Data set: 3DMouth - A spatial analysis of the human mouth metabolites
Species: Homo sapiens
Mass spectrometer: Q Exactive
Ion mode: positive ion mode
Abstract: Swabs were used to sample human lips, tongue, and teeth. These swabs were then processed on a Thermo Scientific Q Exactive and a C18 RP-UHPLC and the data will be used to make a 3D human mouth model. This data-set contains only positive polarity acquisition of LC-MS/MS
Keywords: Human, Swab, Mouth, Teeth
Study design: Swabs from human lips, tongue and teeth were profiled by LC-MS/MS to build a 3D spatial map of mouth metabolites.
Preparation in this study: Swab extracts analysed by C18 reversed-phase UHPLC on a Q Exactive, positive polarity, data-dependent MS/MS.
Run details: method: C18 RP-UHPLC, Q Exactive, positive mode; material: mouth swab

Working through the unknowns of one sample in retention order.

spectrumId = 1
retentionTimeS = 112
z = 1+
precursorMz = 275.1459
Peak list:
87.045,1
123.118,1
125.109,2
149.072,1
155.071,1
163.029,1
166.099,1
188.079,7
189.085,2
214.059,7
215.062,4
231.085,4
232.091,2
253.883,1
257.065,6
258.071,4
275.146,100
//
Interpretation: The ion is C11H24NaO6+. Another ion of the same compound would help confirm this.

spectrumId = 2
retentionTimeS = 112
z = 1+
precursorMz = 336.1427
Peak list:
103.040,1
108.022,1
109.906,1
114.057,6 [C5H8NO2+]
117.857,1
145.076,1
158.083,4
181.040,1
182.807,1
188.082,2
191.054,4 [C6H8N4NaO2+ loss of C10H11N]
202.039,1
206.077,5
214.059,10 [C9H9N3NaO2+ loss of C7H10N2]
222.057,2 [C14H8NO2+ loss of C2H11N4Na]
223.061,1
240.067,1
250.051,1
258.145,1
265.065,2
268.063,1
280.199,1
308.073,5
319.121,2 [C16H16N4NaO2+ loss of NH3]
336.143,100 [C16H19N5NaO2+ (precursor)]
//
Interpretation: Ion formula probably C16H19N5NaO2+. This scan alone may not settle the call.

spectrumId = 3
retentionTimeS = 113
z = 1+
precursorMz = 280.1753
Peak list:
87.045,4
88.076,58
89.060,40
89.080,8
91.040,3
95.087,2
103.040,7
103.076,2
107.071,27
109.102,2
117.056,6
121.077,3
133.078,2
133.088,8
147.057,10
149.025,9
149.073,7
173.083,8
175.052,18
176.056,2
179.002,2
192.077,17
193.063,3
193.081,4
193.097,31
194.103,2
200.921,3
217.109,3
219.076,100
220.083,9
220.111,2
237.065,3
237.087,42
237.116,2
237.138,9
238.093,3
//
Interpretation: Ion formula probably C12H26NO6+. This scan alone may not settle the call. Much of the strong signal is not assigned to this ion.

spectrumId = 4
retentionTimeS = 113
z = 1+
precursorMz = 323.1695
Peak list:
83.050,3
85.066,1
87.045,2
88.076,55
89.060,6 [C4H9O2+]
89.080,1
101.061,4 [C5H9O2+]
103.040,1
111.044,26 [C6H7O2+]
112.049,2
129.054,12 [C6H9O3+ loss of C8H18O5]
133.087,1
147.066,1
155.070,46
156.076,4
173.081,56
174.084,7
192.076,15
199.096,9
217.078,3
217.107,100 [C10H17O5+ loss of C4H10O3]
218.110,15
219.115,1
253.057,1
261.138,7
262.120,1
279.118,1
279.145,25 [C12H23O7+ loss of C2H4O]
289.038,1
//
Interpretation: Ion formula probably C14H27O8+.

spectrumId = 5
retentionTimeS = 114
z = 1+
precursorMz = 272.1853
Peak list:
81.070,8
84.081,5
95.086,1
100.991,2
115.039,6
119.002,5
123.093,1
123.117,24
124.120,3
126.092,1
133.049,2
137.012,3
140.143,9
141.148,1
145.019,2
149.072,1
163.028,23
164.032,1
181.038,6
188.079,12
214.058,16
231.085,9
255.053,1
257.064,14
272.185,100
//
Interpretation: Ion formula probably C14H26NO4+. This scan alone may not settle the call.

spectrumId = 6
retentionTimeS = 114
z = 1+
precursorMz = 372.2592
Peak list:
76.914,3
85.116,3
87.045,14 [C4H7O2+]
89.060,99 [C4H9O2+]
90.064,4
99.046,3
103.040,20 [C4H7O3+]
123.093,7
131.071,3
133.086,100
134.091,4
140.068,66
147.067,4
177.112,30 [C8H17O4+ loss of C8H21NO4]
221.141,4
252.038,3
276.757,3
327.201,70 [C14H31O8+ loss of C2H7N]
328.210,19
//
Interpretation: Ion C16H38NO8+, likely [M+NH4]+ of C16H34O8; structure open. Likely class: Organooxygen compounds. This scan alone may not settle the call.
Possible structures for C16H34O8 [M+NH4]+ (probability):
  CCOCCOCCOCCOCCOCCOCCOCCO, p=0.16
  none of these, p=0.84

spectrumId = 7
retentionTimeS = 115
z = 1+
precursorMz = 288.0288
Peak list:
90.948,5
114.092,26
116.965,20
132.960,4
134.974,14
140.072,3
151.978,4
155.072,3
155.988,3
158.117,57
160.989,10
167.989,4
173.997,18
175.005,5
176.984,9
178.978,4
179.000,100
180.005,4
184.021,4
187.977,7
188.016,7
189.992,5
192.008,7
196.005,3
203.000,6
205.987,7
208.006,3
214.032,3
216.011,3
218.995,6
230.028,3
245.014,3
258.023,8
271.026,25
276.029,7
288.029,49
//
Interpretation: Reads as iron adduct ion (FeC10H16O6+).

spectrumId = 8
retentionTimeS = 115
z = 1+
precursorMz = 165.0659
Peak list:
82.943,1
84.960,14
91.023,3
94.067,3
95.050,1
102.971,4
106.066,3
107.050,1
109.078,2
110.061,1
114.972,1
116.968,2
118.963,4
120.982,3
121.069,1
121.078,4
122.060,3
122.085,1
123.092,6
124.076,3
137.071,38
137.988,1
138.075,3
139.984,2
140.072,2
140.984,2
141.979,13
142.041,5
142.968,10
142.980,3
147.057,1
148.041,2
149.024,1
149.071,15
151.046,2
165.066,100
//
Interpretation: Ion formula probably C8H9N2O2+.
